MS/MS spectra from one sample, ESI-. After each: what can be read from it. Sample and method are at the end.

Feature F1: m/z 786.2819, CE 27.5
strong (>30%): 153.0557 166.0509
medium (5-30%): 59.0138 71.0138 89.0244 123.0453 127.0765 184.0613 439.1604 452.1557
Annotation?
Small ions: 153.0557 C8H9O3-, 127.0765 C7H11O2-, 123.0453 C7H7O2-, 89.0244 C3H5O3-, 71.0138 C3H3O2-, 59.0138 C2H3O2-.

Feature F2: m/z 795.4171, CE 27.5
strong (>30%): 59.0138 [C2H3O2-] 71.0138 [C3H3O2-] 101.0244 [C4H5O3-] 735.3958
medium (5-30%): 61.9883 73.0294 [C3H5O2-] 85.0295 [C4H5O2-] 113.0244 [C5H5O3-] 161.0456 [C6H9O5-] 736.4000
Best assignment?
Composition C41H63O15-; not identified further.

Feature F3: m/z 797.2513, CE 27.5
strong (>30%): 99.0815 [C6H11O-] 123.0452 [C7H7O2-] 127.0765 [C7H11O2-] 129.0557 [C6H9O3-] 153.0557 [C8H9O3-] 457.1711
medium (5-30%): 61.9882 171.0661 [C8H11O4-] 285.0979 [C13H17O7-] 458.1747
Annotation?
C36H45O20-; most likely C36H46O20 as [M-H]-. No structure assigned.

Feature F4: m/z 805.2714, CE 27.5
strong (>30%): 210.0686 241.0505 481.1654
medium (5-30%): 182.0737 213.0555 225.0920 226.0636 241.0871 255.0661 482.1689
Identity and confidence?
Ion formula probably C42H45O16-.

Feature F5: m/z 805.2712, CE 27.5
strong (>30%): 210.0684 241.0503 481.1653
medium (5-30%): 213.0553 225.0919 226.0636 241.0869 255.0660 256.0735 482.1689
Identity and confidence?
Ion formula probably C42H45O16-.

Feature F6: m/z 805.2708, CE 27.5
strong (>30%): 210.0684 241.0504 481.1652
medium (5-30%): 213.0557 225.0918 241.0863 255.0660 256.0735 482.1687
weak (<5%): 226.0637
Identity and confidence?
Ion formula probably C42H45O16-.

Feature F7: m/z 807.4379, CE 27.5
strong (>30%): 59.0138 [C2H3O2-] 61.9883 71.0138 [C3H3O2-] 83.0503 [C5H7O-] 127.0402 [C6H7O3-] 139.0765 [C8H11O2-] 165.0557 [C9H9O3-] 679.3907 763.4482 807.4389 [precursor]
Which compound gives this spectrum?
Ion formula probably C39H67O17-.

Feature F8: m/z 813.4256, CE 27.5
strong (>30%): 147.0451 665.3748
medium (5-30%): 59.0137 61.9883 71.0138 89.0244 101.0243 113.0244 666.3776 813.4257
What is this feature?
Small ions: 113.0244 C5H5O3-, 101.0243 C4H5O3-, 89.0244 C3H5O3-, 71.0138 C3H3O2-, 59.0137 C2H3O2-.

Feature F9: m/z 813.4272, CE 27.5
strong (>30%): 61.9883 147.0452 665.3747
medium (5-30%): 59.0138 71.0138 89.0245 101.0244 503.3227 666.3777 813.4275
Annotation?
Small ions: 101.0244 C4H5O3-, 89.0245 C3H5O3-, 71.0138 C3H3O2-, 59.0138 C2H3O2-.

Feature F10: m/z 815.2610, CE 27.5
strong (>30%): 88.9880 [C2HO4-]
medium (5-30%): 60.9930 [CHO3-] 457.1714
weak (<5%): 89.0243 99.0814 123.0452 127.0766 129.0557 153.0558 458.1753
Annotation?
Ion formula probably C36H47O21-.

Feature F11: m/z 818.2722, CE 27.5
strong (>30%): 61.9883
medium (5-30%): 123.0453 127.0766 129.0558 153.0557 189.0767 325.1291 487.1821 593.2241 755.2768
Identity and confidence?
Small ions: 129.0558 C6H9O3-, 127.0766 C7H11O2-, 123.0453 C7H7O2-.

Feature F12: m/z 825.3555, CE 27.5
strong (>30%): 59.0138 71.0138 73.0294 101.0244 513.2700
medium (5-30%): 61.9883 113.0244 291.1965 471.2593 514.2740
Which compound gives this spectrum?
Ion formula probably C40H57O18-.

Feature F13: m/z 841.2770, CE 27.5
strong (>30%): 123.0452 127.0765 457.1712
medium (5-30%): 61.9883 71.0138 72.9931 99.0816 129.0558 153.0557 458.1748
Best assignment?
Small ions: 153.0557 C8H9O3-, 129.0558 C6H9O3-, 127.0765 C7H11O2-, 123.0452 C7H7O2-, 99.0816 C6H11O-, 72.9931 C2HO3-, 71.0138 C3H3O2-.

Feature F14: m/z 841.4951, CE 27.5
strong (>30%): 71.0138 [C3H3O2-] 101.0244 [C4H5O3-] 781.4736
medium (5-30%): 59.0138 [C2H3O2-] 61.9883 73.0295 [C3H5O2-] 85.0294 [C4H5O2-] 89.0244 [C3H5O3-] 113.0245 [C5H5O3-] 782.4782
What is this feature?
Ion formula probably C44H73O15-.

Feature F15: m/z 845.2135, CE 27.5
strong (>30%): 59.0138 [C2H3O2-] 71.0138 [C3H3O2-] 115.0037 [C4H3O4-] 123.0452 [C7H7O2-] 133.0142 [C4H5O5-] 197.0970 [C14H13O-] 301.1078 345.0973 401.1084
medium (5-30%): 383.0980
Best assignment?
C39H41O21-; most likely C39H42O21 as [M-H]-. No structure assigned.

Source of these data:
Species named by the depositors: Bletilla striata
Instrument: Q Exactive
Study: Reference metabolome of Bletilla striata, several tissues, redundant spectra removed
